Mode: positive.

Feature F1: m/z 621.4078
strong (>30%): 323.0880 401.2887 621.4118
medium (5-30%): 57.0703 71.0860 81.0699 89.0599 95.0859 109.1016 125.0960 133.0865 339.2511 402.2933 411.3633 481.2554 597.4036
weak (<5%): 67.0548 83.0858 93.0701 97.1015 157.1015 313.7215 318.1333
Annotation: Likely formula C30H63O9P ([M+Na]+, ion C30H63NaO9P+). Another ion of the same compound would help confirm this. (p = 0.72). RT = 471 s.
Assigned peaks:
  621.4118 C30H63NaO9P+ precursor
  481.2554 C20H43NaO9P+
  411.3633 C29H47O+
  339.2511 C18H36NaO4+
  157.1015 C12H13+
  133.0865 C6H13O3+
  125.0960 C8H13O+
  109.1016 C8H13+
  97.1015 C7H13+
  95.0859 C7H11+
  93.0701 C7H9+
  89.0599 C4H9O2+
  83.0858 C6H11+
  81.0699 C6H9+
  71.0860 C5H11+
  67.0548 C5H7+
  57.0703 C4H9+

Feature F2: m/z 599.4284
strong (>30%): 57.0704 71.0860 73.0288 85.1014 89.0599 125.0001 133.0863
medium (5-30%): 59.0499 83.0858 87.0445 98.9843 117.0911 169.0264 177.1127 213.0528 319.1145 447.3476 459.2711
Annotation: Likely formula C30H63O9P ([M+H]+, ion C30H64O9P+). (p = 0.80). RT = 472 s.
Assigned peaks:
  459.2711 C20H44O9P+
  447.3476 C28H47O4+
  319.1145 C10H24O9P+
  213.0528 C6H14O6P+
  177.1127 C8H17O4+
  169.0264 C4H10O5P+
  133.0863 C6H13O3+
  125.0001 C2H6O4P+
  117.0911 C6H13O2+
  98.9843 H4O4P+
  89.0599 C4H9O2+
  87.0445 C4H7O2+
  85.1014 C6H13+
  83.0858 C6H11+
  73.0288 C3H5O2+
  71.0860 C5H11+
  59.0499 C3H7O+
  57.0704 C4H9+

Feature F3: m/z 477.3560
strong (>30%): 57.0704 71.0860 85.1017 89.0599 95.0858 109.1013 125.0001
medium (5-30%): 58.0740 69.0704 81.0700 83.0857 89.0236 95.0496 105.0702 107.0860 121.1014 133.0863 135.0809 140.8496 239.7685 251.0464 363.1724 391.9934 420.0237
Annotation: Fragments with one fitting formula: 135.0809 C9H11O+, 133.0863 C6H13O3+, 121.1014 C9H13+, 109.1013 C8H13+, 107.0860 C8H11+, 105.0702 C8H9+, 95.0858 C7H11+, 95.0496 C6H7O+, 89.0599 C4H9O2+, 89.0236 C3H5O3+, 85.1017 C6H13+, 83.0857 C6H11+, 81.0700 C6H9+, 71.0860 C5H11+, 69.0704 C5H9+, 57.0704 C4H9+. RT = 473 s

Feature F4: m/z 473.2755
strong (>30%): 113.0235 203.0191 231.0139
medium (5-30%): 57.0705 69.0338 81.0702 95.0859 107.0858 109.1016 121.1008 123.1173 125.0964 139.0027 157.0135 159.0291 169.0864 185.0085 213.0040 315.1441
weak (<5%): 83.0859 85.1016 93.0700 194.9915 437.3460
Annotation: Likely formula C24H40O9 ([M+H]+, ion C24H41O9+). Class: Carboxylic acids and derivatives. (p = 0.79). RT = 473 s.
Assigned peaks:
  315.1441 C15H23O7+
  231.0139 C8H7O8+
  213.0040 C8H5O7+
  203.0191 C7H7O7+
  185.0085 C7H5O6+
  169.0864 C9H13O3+
  159.0291 C6H7O5+
  157.0135 C6H5O5+
  125.0964 C8H13O+
  123.1173 C9H15+
  121.1008 C9H13+
  113.0235 C5H5O3+
  109.1016 C8H13+
  107.0858 C8H11+
  95.0859 C7H11+
  93.0700 C7H9+
  85.1016 C6H13+
  83.0859 C6H11+
  81.0702 C6H9+
  69.0338 C4H5O+
  57.0705 C4H9+
Ranked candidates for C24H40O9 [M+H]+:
  tetrabutyl oxolane-2,3,4,5-tetracarboxylate, CCCCOC(=O)C1OC(C(=O)OCCCC)C(C(=O)OCCCC)C1C(=O)OCCCC, p=0.15
  tetrakis(2-methylpropyl) oxolane-2,3,4,5-tetracarboxylate, CC(C)COC(=O)C1OC(C(=O)OCC(C)C)C(C(=O)OCC(C)C)C1C(=O)OCC(C)C, p=0.13
  none of these, p=0.72

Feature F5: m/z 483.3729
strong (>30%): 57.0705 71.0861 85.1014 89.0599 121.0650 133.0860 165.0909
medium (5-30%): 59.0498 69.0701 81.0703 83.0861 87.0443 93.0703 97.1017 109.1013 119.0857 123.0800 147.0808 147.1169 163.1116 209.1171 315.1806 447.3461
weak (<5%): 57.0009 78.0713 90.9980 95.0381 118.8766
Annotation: Fragments with one fitting formula: 147.1169 C11H15+, 133.0860 C6H13O3+, 121.0650 C8H9O+, 119.0857 C9H11+, 109.1013 C8H13+, 97.1017 C7H13+, 93.0703 C7H9+, 89.0599 C4H9O2+, 87.0443 C4H7O2+, 85.1014 C6H13+, 83.0861 C6H11+, 81.0703 C6H9+, 71.0861 C5H11+, 69.0701 C5H9+, 59.0498 C3H7O+, 57.0705 C4H9+. RT = 474 s

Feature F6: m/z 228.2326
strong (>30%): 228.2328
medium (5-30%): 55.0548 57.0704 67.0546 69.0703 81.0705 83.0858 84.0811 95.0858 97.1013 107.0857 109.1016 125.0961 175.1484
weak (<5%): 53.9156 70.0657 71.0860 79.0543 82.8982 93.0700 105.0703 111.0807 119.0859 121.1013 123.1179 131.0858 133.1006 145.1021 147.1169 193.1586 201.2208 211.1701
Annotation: Likely formula C14H29NO ([M+H]+, ion C14H30NO+). (p = 0.80). RT = 476 s.
Assigned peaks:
  228.2328 C14H30NO+ precursor
  201.2208 C13H29O+ (loss of HCN)
  125.0961 C8H13O+
  123.1179 C9H15+
  121.1013 C9H13+
  111.0807 C7H11O+
  109.1016 C8H13+
  107.0857 C8H11+
  97.1013 C7H13+
  95.0858 C7H11+
  93.0700 C7H9+
  84.0811 C5H10N+
  83.0858 C6H11+
  81.0705 C6H9+
  79.0543 C6H7+
  71.0860 C5H11+
  70.0657 C4H8N+
  69.0703 C5H9+
  67.0546 C5H7+
  57.0704 C4H9+
  55.0548 C4H7+

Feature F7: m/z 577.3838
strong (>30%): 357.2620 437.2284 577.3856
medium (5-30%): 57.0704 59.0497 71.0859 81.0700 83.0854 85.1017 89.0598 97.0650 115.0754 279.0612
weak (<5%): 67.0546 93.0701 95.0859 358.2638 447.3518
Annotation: Tentatively bis[2-(2-decoxyethoxy)ethyl] hydrogen phosphate, CCCCCCCCCCOCCOCCOP(=O)(O)OCCOCCOCCCCCCCCCC or a related isomer (C28H59O8P, [M+Na]+). Another ion of the same compound would help confirm this. (p = 0.51). RT = 476 s.
Assigned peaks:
  577.3856 C28H59NaO8P+ precursor
  437.2284 C18H39NaO8P+
  357.2620 C18H38NaO5+
  279.0612 C8H17NaO7P+
  115.0754 C6H11O2+
  97.0650 C6H9O+
  95.0859 C7H11+
  93.0701 C7H9+
  85.1017 C6H13+
  83.0854 C6H11+
  81.0700 C6H9+
  71.0859 C5H11+
  67.0546 C5H7+
  59.0497 C3H7O+
  57.0704 C4H9+

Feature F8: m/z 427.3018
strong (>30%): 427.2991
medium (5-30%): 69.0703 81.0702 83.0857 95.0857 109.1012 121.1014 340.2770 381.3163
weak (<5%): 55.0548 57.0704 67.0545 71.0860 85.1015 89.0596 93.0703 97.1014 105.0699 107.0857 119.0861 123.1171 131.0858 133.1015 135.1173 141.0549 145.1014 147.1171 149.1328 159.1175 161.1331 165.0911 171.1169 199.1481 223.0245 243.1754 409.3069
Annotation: Fragments with one fitting formula: 171.1169 C13H15+, 161.1331 C12H17+, 159.1175 C12H15+, 149.1328 C11H17+, 147.1171 C11H15+, 145.1014 C11H13+, 141.0549 C7H9O3+, 135.1173 C10H15+, 133.1015 C10H13+, 131.0858 C10H11+, 123.1171 C9H15+, 121.1014 C9H13+, 119.0861 C9H11+, 109.1012 C8H13+, 107.0857 C8H11+, 105.0699 C8H9+, 97.1014 C7H13+, 95.0857 C7H11+, 93.0703 C7H9+, 89.0596 C4H9O2+, 85.1015 C6H13+, 83.0857 C6H11+, 81.0702 C6H9+, 71.0860 C5H11+, 69.0703 C5H9+, 67.0545 C5H7+, 57.0704 C4H9+, 55.0548 C4H7+. Formula candidates: C28H43OS+, score 0.09. RT = 478 s

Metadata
Organism or sample type: Homo sapiens
Mass spectrometer: Q Exactive
Material: feces
Extract: 90% ethanol
Swab type: S2
Method: C18 RP-UHPLC Q Exactive positive
Title: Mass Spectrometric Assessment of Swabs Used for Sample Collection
